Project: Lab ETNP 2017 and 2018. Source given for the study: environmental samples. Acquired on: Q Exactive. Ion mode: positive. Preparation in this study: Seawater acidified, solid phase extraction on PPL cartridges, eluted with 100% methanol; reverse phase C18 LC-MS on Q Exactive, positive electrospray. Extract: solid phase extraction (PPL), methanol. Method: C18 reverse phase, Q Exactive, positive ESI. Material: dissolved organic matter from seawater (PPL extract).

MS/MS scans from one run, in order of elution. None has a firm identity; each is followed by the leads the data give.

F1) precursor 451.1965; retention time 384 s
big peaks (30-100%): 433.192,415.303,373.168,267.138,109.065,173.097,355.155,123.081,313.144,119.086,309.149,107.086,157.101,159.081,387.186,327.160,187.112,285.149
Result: Ion formula probably C23H31O9+. Confidence 0.73.
Assigned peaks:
  m/z 355.155 C21H23O5+ (loss of C2H8O4)
  m/z 327.160 C20H23O4+
  m/z 313.144 C19H21O4+
  m/z 309.149 C20H21O3+
  m/z 285.149 C18H21O3+
  m/z 267.138 C18H19O2+
  m/z 187.112 C13H15O+
  m/z 173.097 C12H13O+
  m/z 159.081 C11H11O+
  m/z 157.101 C12H13+
  m/z 123.081 C8H11O+
  m/z 119.086 C9H11+
  m/z 109.065 C7H9O+
  m/z 107.086 C8H11+

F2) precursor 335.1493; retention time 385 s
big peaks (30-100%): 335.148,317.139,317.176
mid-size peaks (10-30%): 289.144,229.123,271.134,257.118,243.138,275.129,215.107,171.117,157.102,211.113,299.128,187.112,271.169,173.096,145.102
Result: Ion C18H23O6+, likely [M+H]+ of C18H22O6; structure open. Confidence 0.74.
Assigned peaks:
  m/z 335.148 C18H23O6+ (precursor)
  m/z 317.139 C18H21O5+ (loss of H2O)
  m/z 299.128 C18H19O4+ (loss of 2 H2O)
  m/z 289.144 C17H21O4+ (loss of CH2O2)
  m/z 275.129 C16H19O4+ (loss of C2H4O2)
  m/z 271.134 C17H19O3+ (loss of CH2O2 + H2O)
  m/z 257.118 C16H17O3+ (loss of C2H6O3)
  m/z 243.138 C16H19O2+ (loss of C2H4O4)
  m/z 229.123 C15H17O2+
  m/z 215.107 C14H15O2+
  m/z 211.113 C15H15O+
  m/z 187.112 C13H15O+
  m/z 173.096 C12H13O+
  m/z 171.117 C13H15+
  m/z 157.102 C12H13+
  m/z 145.102 C11H13+

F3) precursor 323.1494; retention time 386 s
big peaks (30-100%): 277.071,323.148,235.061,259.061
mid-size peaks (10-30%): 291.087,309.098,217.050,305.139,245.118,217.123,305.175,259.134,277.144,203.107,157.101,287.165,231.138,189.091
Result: Ion C17H23O6+, likely [M+H]+ of C17H22O6; structure open. Confidence 0.86.
Assigned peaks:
  m/z 323.148 C17H23O6+ (precursor)
  m/z 305.139 C17H21O5+ (loss of H2O)
  m/z 277.144 C16H21O4+ (loss of CH2O2)
  m/z 259.134 C16H19O3+ (loss of CH2O2 + H2O)
  m/z 245.118 C15H17O3+ (loss of C2H6O3)
  m/z 235.061 C12H11O5+ (loss of C5H12O)
  m/z 231.138 C15H19O2+ (loss of C2H4O4)
  m/z 217.123 C14H17O2+
  m/z 203.107 C13H15O2+
  m/z 189.091 C12H13O2+
  m/z 157.101 C12H13+

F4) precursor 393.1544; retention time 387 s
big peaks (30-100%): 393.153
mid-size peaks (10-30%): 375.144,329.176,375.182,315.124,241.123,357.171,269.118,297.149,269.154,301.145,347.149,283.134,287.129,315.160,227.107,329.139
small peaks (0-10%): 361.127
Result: Ion C20H25O8+, likely [M+H]+ of C20H24O8; structure open. Confidence 0.83.
Possible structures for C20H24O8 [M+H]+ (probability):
  COC(=O)C(C)C1OC(=O)C=C2C1C(O)C1OC(=O)C3(C)CC4OC4C2(C)C13 (in silico) 0.07
  COC(=O)C(C)c1oc(=O)cc2c1CC1OC(=O)C3(C)C(O)C(C)OC2(C)C13 0.05
  CC1C(=O)OC2CC34C5CC(C(C)(C)C)C36C(OC(=O)C6O)OC4(C(=O)O5)C21 0.04
  none of these 0.84
Assigned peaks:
  m/z 393.153 C20H25O8+ (precursor)
  m/z 375.144 C20H23O7+ (loss of H2O)
  m/z 347.149 C19H23O6+ (loss of CH2O2)
  m/z 329.139 C19H21O5+ (loss of CH2O2 + H2O)
  m/z 315.160 C19H23O4+ (loss of CH2O4)
  m/z 315.124 C18H19O5+ (loss of C2H6O3)
  m/z 301.145 C18H21O4+ (loss of C2H4O4)
  m/z 297.149 C19H21O3+ (loss of CH4O5)
  m/z 287.129 C17H19O4+
  m/z 283.134 C18H19O3+
  m/z 269.154 C18H21O2+
  m/z 269.118 C17H17O3+
  m/z 241.123 C16H17O2+
  m/z 227.107 C15H15O2+

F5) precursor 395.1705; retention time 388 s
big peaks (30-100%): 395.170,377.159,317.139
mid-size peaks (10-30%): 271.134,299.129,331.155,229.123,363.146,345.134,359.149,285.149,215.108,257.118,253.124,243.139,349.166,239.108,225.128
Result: Ion C20H27O8+, likely [M+H]+ of C20H26O8; structure open. Confidence 0.97.
Assigned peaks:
  m/z 395.170 C20H27O8+ (precursor)
  m/z 359.149 C20H23O6+ (loss of 2 H2O)
  m/z 349.166 C19H25O6+ (loss of CH2O2)
  m/z 345.134 C19H21O6+ (loss of CH6O2)
  m/z 331.155 C19H23O5+ (loss of CH2O2 + H2O)
  m/z 317.139 C18H21O5+ (loss of C2H6O3)
  m/z 299.129 C18H19O4+ (loss of C2H8O4)
  m/z 285.149 C18H21O3+
  m/z 271.134 C17H19O3+
  m/z 257.118 C16H17O3+
  m/z 243.139 C16H19O2+
  m/z 229.123 C15H17O2+
  m/z 225.128 C16H17O+
  m/z 215.108 C14H15O2+

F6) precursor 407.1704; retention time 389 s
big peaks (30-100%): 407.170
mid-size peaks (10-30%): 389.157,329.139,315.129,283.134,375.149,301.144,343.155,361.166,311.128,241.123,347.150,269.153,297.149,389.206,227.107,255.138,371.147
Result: Ion C21H27O8+, likely [M+H]+ of C21H26O8; structure open. Confidence 0.84.
Assigned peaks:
  m/z 407.170 C21H27O8+ (precursor)
  m/z 361.166 C20H25O6+ (loss of CH2O2)
  m/z 347.150 C19H23O6+ (loss of C2H4O2)
  m/z 343.155 C20H23O5+ (loss of CH2O2 + H2O)
  m/z 329.139 C19H21O5+ (loss of C2H6O3)
  m/z 311.128 C19H19O4+ (loss of C2H8O4)
  m/z 301.144 C18H21O4+
  m/z 297.149 C19H21O3+
  m/z 283.134 C18H19O3+
  m/z 269.153 C18H21O2+
  m/z 255.138 C17H19O2+
  m/z 241.123 C16H17O2+
  m/z 227.107 C15H15O2+

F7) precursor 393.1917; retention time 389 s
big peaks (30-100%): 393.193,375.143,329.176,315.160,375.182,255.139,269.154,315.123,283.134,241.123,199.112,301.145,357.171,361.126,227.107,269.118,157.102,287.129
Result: Ion C21H29O7+, likely [M+H]+ of C21H28O7; structure open. Confidence 0.89.
Assigned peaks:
  m/z 393.193 C21H29O7+ (precursor)
  m/z 357.171 C21H25O5+ (loss of 2 H2O)
  m/z 329.176 C20H25O4+ (loss of CH2O2 + H2O)
  m/z 315.160 C19H23O4+ (loss of C2H6O3)
  m/z 315.123 C18H19O5+ (loss of C3H10O2)
  m/z 301.145 C18H21O4+ (loss of C3H8O3)
  m/z 287.129 C17H19O4+
  m/z 283.134 C18H19O3+
  m/z 269.154 C18H21O2+
  m/z 255.139 C17H19O2+
  m/z 241.123 C16H17O2+
  m/z 227.107 C15H15O2+
  m/z 199.112 C14H15O+
  m/z 157.102 C12H13+

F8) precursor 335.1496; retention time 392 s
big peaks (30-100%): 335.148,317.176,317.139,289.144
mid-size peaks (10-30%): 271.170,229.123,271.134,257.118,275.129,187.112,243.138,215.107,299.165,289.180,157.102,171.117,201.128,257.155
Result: Ion C18H23O6+, likely [M+H]+ of C18H22O6; structure open. Confidence 0.74.
Assigned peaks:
  m/z 335.148 C18H23O6+ (precursor)
  m/z 317.139 C18H21O5+ (loss of H2O)
  m/z 289.144 C17H21O4+ (loss of CH2O2)
  m/z 275.129 C16H19O4+ (loss of C2H4O2)
  m/z 271.134 C17H19O3+ (loss of CH2O2 + H2O)
  m/z 257.155 C17H21O2+ (loss of CH2O4)
  m/z 257.118 C16H17O3+ (loss of C2H6O3)
  m/z 243.138 C16H19O2+ (loss of C2H4O4)
  m/z 229.123 C15H17O2+
  m/z 215.107 C14H15O2+
  m/z 201.128 C14H17O+
  m/z 187.112 C13H15O+
  m/z 171.117 C13H15+
  m/z 157.102 C12H13+

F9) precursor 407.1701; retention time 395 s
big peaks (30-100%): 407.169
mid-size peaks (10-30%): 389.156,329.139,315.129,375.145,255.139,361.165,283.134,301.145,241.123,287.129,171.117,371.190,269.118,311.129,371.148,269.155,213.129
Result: Ion formula probably C21H27O8+. Confidence 0.56.
Possible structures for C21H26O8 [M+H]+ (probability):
  Ailantinol A, COC(=O)C(C)C1CC(=O)OC2CC3C(C)=CC(=O)C(O)C3(C)C3C(=O)OCC213 0.15
  none of these 0.85
Assigned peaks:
  m/z 407.169 C21H27O8+ (precursor)
  m/z 375.145 C20H23O7+ (loss of CH4O)
  m/z 361.165 C20H25O6+ (loss of CH2O2)
  m/z 329.139 C19H21O5+ (loss of C2H6O3)
  m/z 311.129 C19H19O4+ (loss of C2H8O4)
  m/z 301.145 C18H21O4+
  m/z 287.129 C17H19O4+
  m/z 283.134 C18H19O3+
  m/z 269.155 C18H21O2+
  m/z 269.118 C17H17O3+
  m/z 255.139 C17H19O2+
  m/z 241.123 C16H17O2+
  m/z 213.129 C15H17O+
  m/z 171.117 C13H15+

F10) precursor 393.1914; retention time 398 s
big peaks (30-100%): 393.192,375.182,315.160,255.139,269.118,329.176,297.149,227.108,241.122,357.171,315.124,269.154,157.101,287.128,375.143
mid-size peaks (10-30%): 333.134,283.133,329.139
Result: Ion C21H29O7+, likely [M+H]+ of C21H28O7; structure open. Confidence 0.90.
Assigned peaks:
  m/z 393.192 C21H29O7+ (precursor)
  m/z 357.171 C21H25O5+ (loss of 2 H2O)
  m/z 333.134 C18H21O6+ (loss of C3H8O)
  m/z 329.176 C20H25O4+ (loss of CH2O2 + H2O)
  m/z 329.139 C19H21O5+ (loss of C2H8O2)
  m/z 315.160 C19H23O4+ (loss of C2H6O3)
  m/z 315.124 C18H19O5+ (loss of C3H10O2)
  m/z 297.149 C19H21O3+ (loss of C2H8O4)
  m/z 287.128 C17H19O4+
  m/z 283.133 C18H19O3+
  m/z 269.154 C18H21O2+
  m/z 255.139 C17H19O2+
  m/z 241.122 C16H17O2+
  m/z 227.108 C15H15O2+
  m/z 157.101 C12H13+

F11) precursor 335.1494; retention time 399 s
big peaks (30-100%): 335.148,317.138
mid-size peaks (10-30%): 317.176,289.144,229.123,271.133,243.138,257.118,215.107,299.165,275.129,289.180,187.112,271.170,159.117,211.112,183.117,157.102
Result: Ion C18H23O6+, likely [M+H]+ of C18H22O6; structure open. Confidence 0.74.
Assigned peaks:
  m/z 335.148 C18H23O6+ (precursor)
  m/z 317.138 C18H21O5+ (loss of H2O)
  m/z 289.144 C17H21O4+ (loss of CH2O2)
  m/z 275.129 C16H19O4+ (loss of C2H4O2)
  m/z 271.133 C17H19O3+ (loss of CH2O2 + H2O)
  m/z 257.118 C16H17O3+ (loss of C2H6O3)
  m/z 243.138 C16H19O2+ (loss of C2H4O4)
  m/z 229.123 C15H17O2+
  m/z 215.107 C14H15O2+
  m/z 211.112 C15H15O+
  m/z 187.112 C13H15O+
  m/z 183.117 C14H15+
  m/z 159.117 C12H15+
  m/z 157.102 C12H13+

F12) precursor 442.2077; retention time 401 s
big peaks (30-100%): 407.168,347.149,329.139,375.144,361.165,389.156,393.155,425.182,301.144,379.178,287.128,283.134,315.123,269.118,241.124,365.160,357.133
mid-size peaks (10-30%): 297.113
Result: Composition C21H32NO9+; not identified further. Confidence 1.00.
Assigned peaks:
  m/z 425.182 C21H29O9+ (loss of NH3)
  m/z 393.155 C20H25O8+ (loss of CH7NO)
  m/z 375.144 C20H23O7+ (loss of CH9NO2)
  m/z 365.160 C19H25O7+ (loss of C2H7NO2)
  m/z 361.165 C20H25O6+ (loss of CH7NO3)
  m/z 357.133 C20H21O6+ (loss of CH11NO3)
  m/z 347.149 C19H23O6+ (loss of C2H9NO3)
  m/z 329.139 C19H21O5+
  m/z 315.123 C18H19O5+
  m/z 301.144 C18H21O4+
  m/z 297.113 C18H17O4+
  m/z 283.134 C18H19O3+
  m/z 241.124 C16H17O2+

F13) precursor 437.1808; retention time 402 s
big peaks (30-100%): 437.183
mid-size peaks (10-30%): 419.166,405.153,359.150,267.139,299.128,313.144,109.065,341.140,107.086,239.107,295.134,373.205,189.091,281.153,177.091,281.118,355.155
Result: Ion formula probably C22H29O9+. Confidence 0.80.
Possible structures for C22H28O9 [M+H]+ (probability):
  holocanthone, CC(=O)OC1C(=O)OC2CC3C(C)=CC(=O)C(O)C3(C)C3C4(O)OCC23C1C(C)C4O 0.18
  none of these 0.82
Assigned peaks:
  m/z 437.183 C22H29O9+ (precursor)
  m/z 359.150 C20H23O6+ (loss of C2H6O3)
  m/z 355.155 C21H23O5+ (loss of CH6O4)
  m/z 341.140 C20H21O5+ (loss of C2H8O4)
  m/z 313.144 C19H21O4+
  m/z 299.128 C18H19O4+
  m/z 295.134 C19H19O3+
  m/z 281.153 C19H21O2+
  m/z 267.139 C18H19O2+
  m/z 239.107 C16H15O2+
  m/z 189.091 C12H13O2+
  m/z 177.091 C11H13O2+
  m/z 109.065 C7H9O+
  m/z 107.086 C8H11+

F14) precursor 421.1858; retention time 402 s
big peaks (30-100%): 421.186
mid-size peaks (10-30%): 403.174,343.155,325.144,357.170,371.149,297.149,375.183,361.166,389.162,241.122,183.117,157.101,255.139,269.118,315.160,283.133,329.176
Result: Ion C22H29O8+, likely [M+H]+ of C22H28O8; structure open. Confidence 0.87.
Assigned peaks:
  m/z 421.186 C22H29O8+ (precursor)
  m/z 371.149 C21H23O6+ (loss of CH6O2)
  m/z 357.170 C21H25O5+ (loss of CH2O2 + H2O)
  m/z 343.155 C20H23O5+ (loss of C2H6O3)
  m/z 329.176 C20H25O4+ (loss of C2H4O4)
  m/z 325.144 C20H21O4+ (loss of C2H8O4)
  m/z 315.160 C19H23O4+
  m/z 297.149 C19H21O3+
  m/z 283.133 C18H19O3+
  m/z 269.118 C17H17O3+
  m/z 255.139 C17H19O2+
  m/z 241.122 C16H17O2+
  m/z 183.117 C14H15+
  m/z 157.101 C12H13+

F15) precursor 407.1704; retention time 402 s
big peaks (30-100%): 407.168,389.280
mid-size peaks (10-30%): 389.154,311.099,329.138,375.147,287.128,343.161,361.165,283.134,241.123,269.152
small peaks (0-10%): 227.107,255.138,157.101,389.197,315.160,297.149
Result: Precursor loses CH2O2 to 361.165, C6H12O6 to 227.107. By mass alone: 157.101 C12H13+. No formula scored well. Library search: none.

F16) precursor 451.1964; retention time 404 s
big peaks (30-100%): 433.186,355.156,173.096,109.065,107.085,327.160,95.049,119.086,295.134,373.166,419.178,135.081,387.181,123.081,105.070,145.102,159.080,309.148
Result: Ion C23H31O9+, likely [M+H]+ of C23H30O9; structure open. Confidence 0.85.
Assigned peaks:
  m/z 433.186 C23H29O8+ (loss of H2O)
  m/z 387.181 C22H27O6+ (loss of CH2O2 + H2O)
  m/z 373.166 C21H25O6+ (loss of C2H6O3)
  m/z 327.160 C20H23O4+
  m/z 309.148 C20H21O3+
  m/z 173.096 C12H13O+
  m/z 159.080 C11H11O+
  m/z 145.102 C11H13+
  m/z 135.081 C9H11O+
  m/z 123.081 C8H11O+
  m/z 119.086 C9H11+
  m/z 109.065 C7H9O+
  m/z 107.085 C8H11+
  m/z 105.070 C8H9+
  m/z 95.049 C6H7O+

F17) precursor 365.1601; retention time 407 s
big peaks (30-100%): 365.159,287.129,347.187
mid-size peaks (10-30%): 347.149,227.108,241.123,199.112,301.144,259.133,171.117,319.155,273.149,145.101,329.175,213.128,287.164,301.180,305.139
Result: Ion C19H25O7+, likely [M+H]+ of C19H24O7; structure open. Confidence 0.89.
Assigned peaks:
  m/z 365.159 C19H25O7+ (precursor)
  m/z 347.149 C19H23O6+ (loss of H2O)
  m/z 319.155 C18H23O5+ (loss of CH2O2)
  m/z 305.139 C17H21O5+ (loss of C2H4O2)
  m/z 301.144 C18H21O4+ (loss of CH2O2 + H2O)
  m/z 287.164 C18H23O3+ (loss of CH2O4)
  m/z 287.129 C17H19O4+ (loss of C2H6O3)
  m/z 273.149 C17H21O3+ (loss of C2H4O4)
  m/z 259.133 C16H19O3+
  m/z 241.123 C16H17O2+
  m/z 227.108 C15H15O2+
  m/z 213.128 C15H17O+
  m/z 199.112 C14H15O+
  m/z 171.117 C13H15+
  m/z 145.101 C11H13+

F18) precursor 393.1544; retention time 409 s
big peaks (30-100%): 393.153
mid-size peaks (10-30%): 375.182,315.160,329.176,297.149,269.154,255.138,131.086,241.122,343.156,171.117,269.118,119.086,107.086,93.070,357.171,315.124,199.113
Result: Ion formula probably C20H25O8+. Confidence 0.90.
Assigned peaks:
  m/z 393.153 C20H25O8+ (precursor)
  m/z 315.160 C19H23O4+ (loss of CH2O4)
  m/z 315.124 C18H19O5+ (loss of C2H6O3)
  m/z 297.149 C19H21O3+ (loss of CH4O5)
  m/z 269.154 C18H21O2+
  m/z 269.118 C17H17O3+
  m/z 255.138 C17H19O2+
  m/z 241.122 C16H17O2+
  m/z 199.113 C14H15O+
  m/z 171.117 C13H15+
  m/z 131.086 C10H11+
  m/z 119.086 C9H11+
  m/z 107.086 C8H11+
  m/z 93.070 C7H9+

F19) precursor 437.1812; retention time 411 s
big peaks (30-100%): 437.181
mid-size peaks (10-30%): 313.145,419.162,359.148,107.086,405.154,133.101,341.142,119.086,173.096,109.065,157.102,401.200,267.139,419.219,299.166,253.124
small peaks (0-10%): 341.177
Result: Ion formula probably C22H29O9+. Confidence 0.79.
Assigned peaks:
  m/z 437.181 C22H29O9+ (precursor)
  m/z 405.154 C21H25O8+ (loss of CH4O)
  m/z 313.145 C19H21O4+
  m/z 267.139 C18H19O2+
  m/z 173.096 C12H13O+
  m/z 157.102 C12H13+
  m/z 133.101 C10H13+
  m/z 119.086 C9H11+
  m/z 109.065 C7H9O+
  m/z 107.086 C8H11+

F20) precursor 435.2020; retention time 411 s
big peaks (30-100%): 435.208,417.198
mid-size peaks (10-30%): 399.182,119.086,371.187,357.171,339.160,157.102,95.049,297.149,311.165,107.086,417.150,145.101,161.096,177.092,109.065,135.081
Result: Ion formula probably C23H31O8+. Confidence 0.57.
Assigned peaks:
  m/z 399.182 C23H27O6+ (loss of 2 H2O)
  m/z 371.187 C22H27O5+ (loss of CH2O2 + H2O)
  m/z 357.171 C21H25O5+ (loss of C2H6O3)
  m/z 339.160 C21H23O4+ (loss of C2H8O4)
  m/z 311.165 C20H23O3+
  m/z 297.149 C19H21O3+
  m/z 177.092 C11H13O2+
  m/z 161.096 C11H13O+
  m/z 157.102 C12H13+
  m/z 145.101 C11H13+
  m/z 135.081 C9H11O+
  m/z 119.086 C9H11+
  m/z 109.065 C7H9O+
  m/z 107.086 C8H11+
  m/z 95.049 C6H7O+

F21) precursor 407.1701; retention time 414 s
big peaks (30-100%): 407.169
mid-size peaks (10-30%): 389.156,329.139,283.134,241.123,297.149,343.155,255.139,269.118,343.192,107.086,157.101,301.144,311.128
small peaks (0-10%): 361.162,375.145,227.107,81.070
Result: Ion C21H27O8+, likely [M+H]+ of C21H26O8; structure open. Confidence 0.86.
Assigned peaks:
  m/z 407.169 C21H27O8+ (precursor)
  m/z 375.145 C20H23O7+ (loss of CH4O)
  m/z 343.155 C20H23O5+ (loss of CH2O2 + H2O)
  m/z 329.139 C19H21O5+ (loss of C2H6O3)
  m/z 311.128 C19H19O4+ (loss of C2H8O4)
  m/z 301.144 C18H21O4+
  m/z 297.149 C19H21O3+
  m/z 283.134 C18H19O3+
  m/z 269.118 C17H17O3+
  m/z 255.139 C17H19O2+
  m/z 241.123 C16H17O2+
  m/z 227.107 C15H15O2+
  m/z 157.101 C12H13+
  m/z 107.086 C8H11+
  m/z 81.070 C6H9+

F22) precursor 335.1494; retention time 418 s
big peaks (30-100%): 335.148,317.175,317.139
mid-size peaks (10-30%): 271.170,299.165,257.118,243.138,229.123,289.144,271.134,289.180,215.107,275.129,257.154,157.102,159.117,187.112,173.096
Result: Composition C18H23O6+; not identified further. Confidence 0.99.
Assigned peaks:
  m/z 335.148 C18H23O6+ (precursor)
  m/z 317.139 C18H21O5+ (loss of H2O)
  m/z 289.144 C17H21O4+ (loss of CH2O2)
  m/z 275.129 C16H19O4+ (loss of C2H4O2)
  m/z 271.134 C17H19O3+ (loss of CH2O2 + H2O)
  m/z 257.154 C17H21O2+ (loss of CH2O4)
  m/z 257.118 C16H17O3+ (loss of C2H6O3)
  m/z 243.138 C16H19O2+ (loss of C2H4O4)
  m/z 229.123 C15H17O2+
  m/z 215.107 C14H15O2+
  m/z 187.112 C13H15O+
  m/z 173.096 C12H13O+
  m/z 159.117 C12H15+
  m/z 157.102 C12H13+

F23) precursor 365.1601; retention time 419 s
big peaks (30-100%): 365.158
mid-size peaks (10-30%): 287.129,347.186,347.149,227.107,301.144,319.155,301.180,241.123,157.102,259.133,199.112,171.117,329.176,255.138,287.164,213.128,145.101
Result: Ion C19H25O7+, likely [M+H]+ of C19H24O7; structure open. Confidence 0.88.
Assigned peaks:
  m/z 365.158 C19H25O7+ (precursor)
  m/z 347.149 C19H23O6+ (loss of H2O)
  m/z 319.155 C18H23O5+ (loss of CH2O2)
  m/z 301.144 C18H21O4+ (loss of CH2O2 + H2O)
  m/z 287.164 C18H23O3+ (loss of CH2O4)
  m/z 287.129 C17H19O4+ (loss of C2H6O3)
  m/z 259.133 C16H19O3+
  m/z 255.138 C17H19O2+
  m/z 241.123 C16H17O2+
  m/z 227.107 C15H15O2+
  m/z 213.128 C15H17O+
  m/z 199.112 C14H15O+
  m/z 171.117 C13H15+
  m/z 157.102 C12H13+
  m/z 145.101 C11H13+

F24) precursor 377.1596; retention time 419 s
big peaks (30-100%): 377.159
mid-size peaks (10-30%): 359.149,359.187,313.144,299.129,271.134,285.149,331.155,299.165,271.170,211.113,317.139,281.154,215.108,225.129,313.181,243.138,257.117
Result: Ion C20H25O7+, likely [M+H]+ of C20H24O7; structure open. Confidence 0.88.
Assigned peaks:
  m/z 377.159 C20H25O7+ (precursor)
  m/z 359.149 C20H23O6+ (loss of H2O)
  m/z 331.155 C19H23O5+ (loss of CH2O2)
  m/z 317.139 C18H21O5+ (loss of C2H4O2)
  m/z 313.144 C19H21O4+ (loss of CH2O2 + H2O)
  m/z 299.165 C19H23O3+ (loss of CH2O4)
  m/z 299.129 C18H19O4+ (loss of C2H6O3)
  m/z 285.149 C18H21O3+ (loss of C2H4O4)
  m/z 281.154 C19H21O2+ (loss of CH4O5)
  m/z 271.170 C18H23O2+
  m/z 271.134 C17H19O3+
  m/z 257.117 C16H17O3+
  m/z 243.138 C16H19O2+
  m/z 225.129 C16H17O+
  m/z 215.108 C14H15O2+
  m/z 211.113 C15H15O+

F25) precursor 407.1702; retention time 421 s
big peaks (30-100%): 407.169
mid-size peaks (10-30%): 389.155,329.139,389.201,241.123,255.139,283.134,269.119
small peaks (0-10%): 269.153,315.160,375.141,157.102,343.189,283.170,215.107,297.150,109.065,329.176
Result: Ion C21H27O8+, likely [M+H]+ of C21H26O8; structure open. Confidence 0.84.
Assigned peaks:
  m/z 407.169 C21H27O8+ (precursor)
  m/z 329.176 C20H25O4+ (loss of CH2O4)
  m/z 329.139 C19H21O5+ (loss of C2H6O3)
  m/z 315.160 C19H23O4+ (loss of C2H4O4)
  m/z 297.150 C19H21O3+
  m/z 283.170 C19H23O2+
  m/z 283.134 C18H19O3+
  m/z 269.153 C18H21O2+
  m/z 255.139 C17H19O2+
  m/z 241.123 C16H17O2+
  m/z 215.107 C14H15O2+
  m/z 157.102 C12H13+
  m/z 109.065 C7H9O+
